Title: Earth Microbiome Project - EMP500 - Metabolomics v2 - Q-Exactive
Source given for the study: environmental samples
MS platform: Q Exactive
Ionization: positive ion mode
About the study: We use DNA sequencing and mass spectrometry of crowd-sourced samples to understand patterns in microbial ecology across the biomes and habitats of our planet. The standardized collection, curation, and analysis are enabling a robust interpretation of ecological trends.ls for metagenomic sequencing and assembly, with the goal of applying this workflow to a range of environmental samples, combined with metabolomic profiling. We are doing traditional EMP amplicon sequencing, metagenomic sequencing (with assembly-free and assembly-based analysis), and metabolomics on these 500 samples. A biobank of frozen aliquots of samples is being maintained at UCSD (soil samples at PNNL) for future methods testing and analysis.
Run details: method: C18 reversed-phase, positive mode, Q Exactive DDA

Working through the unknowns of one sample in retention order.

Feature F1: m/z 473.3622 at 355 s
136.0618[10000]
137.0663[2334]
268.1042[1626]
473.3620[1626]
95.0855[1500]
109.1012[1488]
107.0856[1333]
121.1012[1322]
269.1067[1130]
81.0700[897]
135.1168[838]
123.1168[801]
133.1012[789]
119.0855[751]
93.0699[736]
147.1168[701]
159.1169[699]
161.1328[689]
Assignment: Ion formula C30H49O4+; adduct and structure open. Some main peaks are unassigned, so the spectrum may be mixed.

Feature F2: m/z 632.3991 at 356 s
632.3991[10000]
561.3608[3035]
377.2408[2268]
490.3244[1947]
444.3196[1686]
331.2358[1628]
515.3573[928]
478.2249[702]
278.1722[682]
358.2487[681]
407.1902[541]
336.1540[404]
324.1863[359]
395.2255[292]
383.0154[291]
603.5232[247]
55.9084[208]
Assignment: Ion formula probably C31H55N5NaO7+. Estimated probability 0.79.
Annotated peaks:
m/z 278.1722 C14H25NNaO3+
m/z 324.1863 C25H24+•
m/z 331.2358 C18H32N2NaO2+
m/z 358.2487 C21H32N3O2+
m/z 377.2408 C19H34N2NaO4+
m/z 395.2255 C17H32N4NaO5+
m/z 407.1902 C17H28N4NaO6+
m/z 444.3196 C24H43N3NaO3+ (loss of C7H12N2O4)
m/z 515.3573 C27H48N4NaO4+ (loss of C4H7NO3)
m/z 561.3608 C28H50N4NaO6+ (loss of C3H5NO)
m/z 632.3991 precursor

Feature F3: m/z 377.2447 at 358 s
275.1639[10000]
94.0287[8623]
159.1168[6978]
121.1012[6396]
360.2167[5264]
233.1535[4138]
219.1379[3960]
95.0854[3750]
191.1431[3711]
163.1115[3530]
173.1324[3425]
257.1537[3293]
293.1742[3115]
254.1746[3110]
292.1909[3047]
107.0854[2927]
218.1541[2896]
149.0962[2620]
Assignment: Ion formula probably C24H34NaO2+. This ion alone may not settle the call. Estimated probability 0.87.
Annotated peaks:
m/z 95.0854 C7H11+
m/z 107.0854 C8H11+
m/z 149.0962 C10H13O+
m/z 163.1115 C11H15O+
m/z 173.1324 C13H17+
m/z 191.1431 C13H19O+ (loss of C11H15NaO)
m/z 219.1379 C14H19O2+ (loss of C10H15Na)
m/z 233.1535 C15H21O2+ (loss of C9H13Na)
m/z 257.1537 C17H21O2+ (loss of C7H13Na)
